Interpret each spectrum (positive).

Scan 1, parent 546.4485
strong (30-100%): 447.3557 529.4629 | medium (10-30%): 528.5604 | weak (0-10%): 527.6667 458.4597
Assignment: Best ion formula, uncertain: C34H60NO4+. This scan alone may not settle the call. Much of the strong signal is not assigned to this ion. It comes off at 5064 s.

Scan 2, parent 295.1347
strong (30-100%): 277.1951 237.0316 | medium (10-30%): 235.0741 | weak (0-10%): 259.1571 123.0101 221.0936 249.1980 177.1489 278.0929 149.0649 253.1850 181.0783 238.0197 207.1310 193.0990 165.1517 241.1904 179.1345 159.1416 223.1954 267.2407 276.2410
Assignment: Likely siloxane background ion. This scan alone may not settle the call. It comes off at 5066 s.

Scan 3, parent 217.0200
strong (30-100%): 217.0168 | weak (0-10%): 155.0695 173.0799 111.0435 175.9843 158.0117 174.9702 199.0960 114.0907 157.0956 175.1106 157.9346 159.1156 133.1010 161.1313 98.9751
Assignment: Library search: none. No formula scored well. It comes off at 5087 s.

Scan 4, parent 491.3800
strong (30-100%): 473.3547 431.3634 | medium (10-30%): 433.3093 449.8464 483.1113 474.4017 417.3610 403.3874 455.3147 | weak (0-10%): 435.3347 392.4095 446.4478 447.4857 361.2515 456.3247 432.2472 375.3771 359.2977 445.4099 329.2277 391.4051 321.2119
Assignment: Best ion formula, uncertain: C29H51N2O4+. This scan alone may not settle the call. Much of the strong signal is not assigned to this ion. It comes off at 5090 s.

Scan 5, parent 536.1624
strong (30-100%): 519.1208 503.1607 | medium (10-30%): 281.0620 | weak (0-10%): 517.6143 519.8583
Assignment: Likely siloxane background ion. This scan alone may not settle the call. It comes off at 5092 s.

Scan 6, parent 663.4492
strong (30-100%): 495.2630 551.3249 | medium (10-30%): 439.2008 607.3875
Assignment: Likely Tris(2,4-di-tert-butylphenyl)phosphate, CC(C)(C)c1ccc(OP(=O)(Oc2ccc(C(C)(C)C)cc2C(C)(C)C)Oc2ccc(C(C)(C)C)cc2C(C)(C)C)c(C(C)(C)C)c1 (C42H63O4P, [M+H]+). Likely class: Organic phosphoric acids and derivatives. It comes off at 5094 s.
Peak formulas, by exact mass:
439.2008 C26H32O4P+
495.2630 C30H40O4P+
551.3249 C34H48O4P+
607.3875 C38H56O4P+ (C4H8 lost)
Candidates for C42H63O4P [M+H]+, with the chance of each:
Tris(2,4-di-tert-butylphenyl)phosphate, CC(C)(C)c1ccc(OP(=O)(Oc2ccc(C(C)(C)C)cc2C(C)(C)C)Oc2ccc(C(C)(C)C)cc2C(C)(C)C)c(C(C)(C)C)c1: 0.80
tris(3,5-ditert-butylphenyl) phosphate, CC(C)(C)c1cc(OP(=O)(Oc2cc(C(C)(C)C)cc(C(C)(C)C)c2)Oc2cc(C(C)(C)C)cc(C(C)(C)C)c2)cc(C(C)(C)C)c1: 0.04
something else: 0.16

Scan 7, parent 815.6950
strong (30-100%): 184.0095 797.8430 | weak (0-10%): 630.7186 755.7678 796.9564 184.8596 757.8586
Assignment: Best ion formula, uncertain: C47H96N2O6P+. Much of the strong signal is not assigned to this ion. It comes off at 5096 s.

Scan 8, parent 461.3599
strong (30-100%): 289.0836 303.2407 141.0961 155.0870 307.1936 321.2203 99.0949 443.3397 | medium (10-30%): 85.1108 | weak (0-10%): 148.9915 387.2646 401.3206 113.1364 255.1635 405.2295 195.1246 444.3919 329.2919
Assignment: Composition C29H49O4+; not identified further. This scan alone may not settle the call. Much of the strong signal is not assigned to this ion. It comes off at 5112 s.

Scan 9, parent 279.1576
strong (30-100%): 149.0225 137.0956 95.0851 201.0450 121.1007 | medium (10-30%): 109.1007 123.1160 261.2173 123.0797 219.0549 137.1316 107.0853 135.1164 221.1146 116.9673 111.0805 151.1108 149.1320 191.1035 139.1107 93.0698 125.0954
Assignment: Likely formula C16H22O4 ([M+H]+, ion C16H23O4+). Likely class: Benzene and substituted derivatives. It comes off at 5122 s.
Peak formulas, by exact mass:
93.0698 C7H9+
95.0851 C7H11+
107.0853 C8H11+
109.1007 C8H13+
111.0805 C7H11O+
121.1007 C9H13+
123.0797 C8H11O+
123.1160 C9H15+
125.0954 C8H13O+
135.1164 C10H15+
137.0956 C9H13O+
137.1316 C10H17+
139.1107 C9H15O+
149.0225 C8H5O3+
149.1320 C11H17+
151.1108 C10H15O+
Candidates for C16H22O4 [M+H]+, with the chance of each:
Dibutyl phthalate, CCCCOC(=O)c1ccccc1C(=O)OCCCC: 0.30
Diisobutyl phthalate, CC(C)COC(=O)c1ccccc1C(=O)OCC(C)C: 0.10
MEHP, CCCCC(CC)COC(=O)c1ccccc1C(=O)O: 0.06
Octyl hydrogen phthalate, CCCCCCCCOC(=O)c1ccccc1C(=O)O: 0.04
something else: 0.50

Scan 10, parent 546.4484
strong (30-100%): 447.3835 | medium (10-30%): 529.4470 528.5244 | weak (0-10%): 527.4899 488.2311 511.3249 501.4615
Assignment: Best ion formula, uncertain: C34H60NO4+. It comes off at 5126 s.
Peak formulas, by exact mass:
447.3835 C32H49N+•
529.4470 C34H59NO3+•

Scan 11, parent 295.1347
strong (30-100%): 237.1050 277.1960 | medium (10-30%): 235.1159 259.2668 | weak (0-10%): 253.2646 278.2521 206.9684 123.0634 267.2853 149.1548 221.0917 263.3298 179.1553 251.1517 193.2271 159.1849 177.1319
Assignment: Likely siloxane background ion. This scan alone may not settle the call. It comes off at 5128 s.

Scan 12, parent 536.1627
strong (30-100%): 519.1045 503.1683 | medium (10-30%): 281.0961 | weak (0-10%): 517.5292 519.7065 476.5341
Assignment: Likely siloxane background ion. This scan alone may not settle the call. It comes off at 5153 s.

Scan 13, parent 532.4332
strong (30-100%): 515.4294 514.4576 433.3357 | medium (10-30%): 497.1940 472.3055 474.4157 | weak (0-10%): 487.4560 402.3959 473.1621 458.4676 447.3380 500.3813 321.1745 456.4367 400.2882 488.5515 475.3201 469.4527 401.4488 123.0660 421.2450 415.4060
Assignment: Best ion formula, uncertain: C33H58NO4+. It comes off at 5162 s.

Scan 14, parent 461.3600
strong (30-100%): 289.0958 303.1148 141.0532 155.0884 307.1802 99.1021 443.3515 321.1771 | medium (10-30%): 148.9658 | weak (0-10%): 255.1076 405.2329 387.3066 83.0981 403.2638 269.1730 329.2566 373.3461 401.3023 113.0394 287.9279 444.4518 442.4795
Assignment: Composition C29H49O4+; not identified further. This scan alone may not settle the call. Much of the strong signal is not assigned to this ion. It comes off at 5174 s.

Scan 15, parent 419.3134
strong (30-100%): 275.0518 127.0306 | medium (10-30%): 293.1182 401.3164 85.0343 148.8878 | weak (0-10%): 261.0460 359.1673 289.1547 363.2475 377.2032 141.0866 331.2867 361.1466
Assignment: Best ion formula, uncertain: C26H43O4+. This scan alone may not settle the call. Much of the strong signal is not assigned to this ion. It comes off at 5175 s.

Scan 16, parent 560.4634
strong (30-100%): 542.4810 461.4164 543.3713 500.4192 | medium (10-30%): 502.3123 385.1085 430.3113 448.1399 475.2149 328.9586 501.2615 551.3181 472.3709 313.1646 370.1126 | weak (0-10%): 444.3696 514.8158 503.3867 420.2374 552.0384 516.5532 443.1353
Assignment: Best ion formula, uncertain: C35H62NO4+. This scan alone may not settle the call. It comes off at 5177 s.

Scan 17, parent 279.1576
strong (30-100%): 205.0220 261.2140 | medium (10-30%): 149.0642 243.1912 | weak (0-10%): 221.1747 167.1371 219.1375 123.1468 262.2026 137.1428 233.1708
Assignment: Composition C16H23O4+; not identified further. This scan alone may not settle the call. Much of the strong signal is not assigned to this ion. It comes off at 5184 s.

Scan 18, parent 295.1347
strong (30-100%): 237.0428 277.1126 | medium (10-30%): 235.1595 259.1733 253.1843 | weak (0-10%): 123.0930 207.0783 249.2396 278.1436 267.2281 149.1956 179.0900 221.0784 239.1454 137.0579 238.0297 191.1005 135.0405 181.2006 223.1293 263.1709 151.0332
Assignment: Likely siloxane background ion. This scan alone may not settle the call. It comes off at 5190 s.

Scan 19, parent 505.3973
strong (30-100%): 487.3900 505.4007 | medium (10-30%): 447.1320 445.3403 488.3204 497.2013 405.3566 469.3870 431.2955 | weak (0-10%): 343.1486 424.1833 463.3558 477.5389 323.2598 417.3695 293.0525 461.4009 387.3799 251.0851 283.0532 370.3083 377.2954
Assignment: Best ion formula, uncertain: C30H53N2O4+. This scan alone may not settle the call. It comes off at 5204 s.

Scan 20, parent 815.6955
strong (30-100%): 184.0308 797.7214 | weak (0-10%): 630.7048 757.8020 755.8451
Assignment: Tentatively the lipid SM 42:1;O2 (C47H95N2O6P, [M+H]+). This scan alone may not settle the call. It comes off at 5221 s.

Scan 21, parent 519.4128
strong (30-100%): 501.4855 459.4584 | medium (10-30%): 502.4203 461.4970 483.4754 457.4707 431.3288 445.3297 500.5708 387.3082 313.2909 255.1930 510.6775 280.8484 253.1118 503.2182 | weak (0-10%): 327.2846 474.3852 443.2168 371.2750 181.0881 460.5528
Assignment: Best ion formula, uncertain: C31H55N2O4+. This scan alone may not settle the call. Much of the strong signal is not assigned to this ion. It comes off at 5228 s.

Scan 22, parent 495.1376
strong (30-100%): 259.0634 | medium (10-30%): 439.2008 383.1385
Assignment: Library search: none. Ranked ion formulas (unconfirmed): C20H28N2NaO9S+, score 0.23. It comes off at 5230 s.

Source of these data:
Organism: Mus musculus
Instrument: LTQ Orbitrap Velos
Study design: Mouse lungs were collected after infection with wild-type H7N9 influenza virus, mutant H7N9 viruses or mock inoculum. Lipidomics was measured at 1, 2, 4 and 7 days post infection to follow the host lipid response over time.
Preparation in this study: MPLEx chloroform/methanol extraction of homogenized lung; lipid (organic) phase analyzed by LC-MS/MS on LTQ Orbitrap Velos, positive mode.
Run details: time: 2 days; material: lung; method: lipidomics LC-MS/MS positive mode, LTQ Orbitrap Velos
Title: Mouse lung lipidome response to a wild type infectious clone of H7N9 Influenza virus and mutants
Tags: omics, lipidomics, H7N9
